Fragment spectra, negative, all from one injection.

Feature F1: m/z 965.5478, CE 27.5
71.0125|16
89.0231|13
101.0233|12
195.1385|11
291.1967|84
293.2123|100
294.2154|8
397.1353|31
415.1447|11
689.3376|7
Tentative composition C51H81O17-. Confidence 0.77.
Peak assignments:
397.1353 C15H25O12-
293.2123 C18H29O3-
291.1967 C18H27O3-
195.1385 C12H19O2-

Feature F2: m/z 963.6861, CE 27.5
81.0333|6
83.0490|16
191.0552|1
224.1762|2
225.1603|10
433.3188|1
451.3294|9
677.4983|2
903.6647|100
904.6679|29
[M+CH3COO]- of C48H88N8O8; best candidate, uncertain: O=C1CCCCC(=O)NCCCCCCNC(=O)CCCCC(=O)NCCCCCCNC(=O)CCCCC(=O)NCCCCCCNC(=O)CCCCC(=O)NCCCCCCN1. Confidence 0.68.
Peak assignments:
903.6647 C48H87N8O8- loss of C2H4O2
225.1603 C12H21N2O2-
Possible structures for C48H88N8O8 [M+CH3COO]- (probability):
O=C1CCCCC(=O)NCCCCCCNC(=O)CCCCC(=O)NCCCCCCNC(=O)CCCCC(=O)NCCCCCCNC(=O)CCCCC(=O)NCCCCCCN1, p=68%
none of these, p=32%

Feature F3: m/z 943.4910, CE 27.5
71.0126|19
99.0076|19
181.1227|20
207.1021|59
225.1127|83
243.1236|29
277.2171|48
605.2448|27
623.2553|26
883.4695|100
Tentative composition C47H75O19-. Confidence 0.81.
Peak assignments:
883.4695 C45H71O17- loss of C2H4O2
623.2553 C27H43O16-
605.2448 C27H41O15-
277.2171 C18H29O2-
243.1236 C12H19O5-
225.1127 C12H17O4-
207.1021 C12H15O3-
181.1227 C11H17O2-

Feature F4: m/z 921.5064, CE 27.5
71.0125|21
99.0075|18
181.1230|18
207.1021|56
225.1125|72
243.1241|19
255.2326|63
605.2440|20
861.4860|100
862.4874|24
Tentative composition C45H77O19-. Confidence 0.59.
Peak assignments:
861.4860 C43H73O17- loss of C2H4O2
605.2440 C27H41O15-
255.2326 C16H31O2-
243.1241 C12H19O5-
207.1021 C12H15O3-
181.1230 C11H17O2-

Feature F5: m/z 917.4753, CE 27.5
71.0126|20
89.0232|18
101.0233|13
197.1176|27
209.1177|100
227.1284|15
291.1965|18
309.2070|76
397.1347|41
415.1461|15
Tentative composition C45H73O19-. Confidence 0.63.
Peak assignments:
415.1461 C15H27O13-
397.1347 C15H25O12-
309.2070 C18H29O4-
291.1965 C18H27O3-
227.1284 C12H19O4-
209.1177 C12H17O3-

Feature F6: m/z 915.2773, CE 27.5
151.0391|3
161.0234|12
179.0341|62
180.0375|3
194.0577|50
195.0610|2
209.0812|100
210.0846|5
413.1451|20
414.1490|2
Tentative composition C40H51O24-.

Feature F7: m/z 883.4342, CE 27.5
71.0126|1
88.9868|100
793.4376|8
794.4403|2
Tentative composition C44H67O18-.

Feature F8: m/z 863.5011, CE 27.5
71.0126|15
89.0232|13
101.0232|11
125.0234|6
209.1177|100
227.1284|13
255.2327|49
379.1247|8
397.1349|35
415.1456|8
Tentative composition C43H75O17-. Confidence 0.62.
Peak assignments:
415.1456 C15H27O13-
397.1349 C15H25O12-
379.1247 C15H23O11-
255.2327 C16H31O2-
227.1284 C12H19O4-
209.1177 C12H17O3-

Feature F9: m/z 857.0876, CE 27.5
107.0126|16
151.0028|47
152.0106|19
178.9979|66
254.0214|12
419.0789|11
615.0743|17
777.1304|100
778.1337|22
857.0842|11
Tentative composition C37H29O22S-. Confidence 0.54.
Peak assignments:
857.0842 C37H29O22S- precursor
777.1304 C37H29O19- loss of SO3
419.0789 C23H15O8-

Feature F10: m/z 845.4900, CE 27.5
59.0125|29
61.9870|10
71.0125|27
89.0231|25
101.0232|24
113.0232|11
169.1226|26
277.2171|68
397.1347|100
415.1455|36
No annotation.

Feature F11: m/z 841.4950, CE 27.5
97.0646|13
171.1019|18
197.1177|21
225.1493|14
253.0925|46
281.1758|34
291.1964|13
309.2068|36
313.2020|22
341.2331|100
Tentative composition C44H73O15-. Confidence 0.80.
Peak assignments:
341.2331 C19H33O5-
313.2020 C17H29O5-
309.2068 C18H29O4-
291.1964 C18H27O3-
281.1758 C16H25O4-
253.0925 C9H17O8-
225.1493 C13H21O3-
197.1177 C11H17O3-

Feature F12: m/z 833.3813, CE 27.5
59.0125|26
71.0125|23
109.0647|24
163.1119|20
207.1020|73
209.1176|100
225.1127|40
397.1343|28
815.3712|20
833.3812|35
Tentative composition C39H61O19-. Confidence 0.56.
Peak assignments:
833.3812 C39H61O19- precursor
815.3712 C39H59O18- loss of H2O
225.1127 C12H17O4-
209.1176 C12H17O3-
207.1020 C12H15O3-

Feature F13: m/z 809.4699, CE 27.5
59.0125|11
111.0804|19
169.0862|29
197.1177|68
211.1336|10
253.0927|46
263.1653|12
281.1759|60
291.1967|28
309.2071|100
Tentative composition C43H69O14-. Confidence 0.63.
Peak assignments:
309.2071 C18H29O4-
291.1967 C18H27O3-
281.1759 C16H25O4-
263.1653 C16H23O3-
253.0927 C9H17O8-
211.1336 C12H19O3-
197.1177 C11H17O3-

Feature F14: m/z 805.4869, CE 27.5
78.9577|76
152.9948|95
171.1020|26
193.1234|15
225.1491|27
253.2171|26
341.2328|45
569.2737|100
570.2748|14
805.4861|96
Probably PI 32:2, C41H75O13P, as [M-H]-. Confidence 0.71.
Peak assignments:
805.4861 C41H74O13P- precursor
569.2737 C25H46O12P-
341.2328 C19H33O5-
253.2171 C16H29O2-
225.1491 C13H21O3-
193.1234 C12H17O2-
171.1020 C9H15O3-

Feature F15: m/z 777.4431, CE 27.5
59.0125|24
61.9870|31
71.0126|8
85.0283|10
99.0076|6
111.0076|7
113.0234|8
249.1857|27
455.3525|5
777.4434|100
Tentative composition C42H65O13-.

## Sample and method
Study organism: Oenanthe javanica
Mass spectrometer: Q Exactive
Study: Reference metabolome of Oenanthe javanica, several tissues, redundant spectra removed
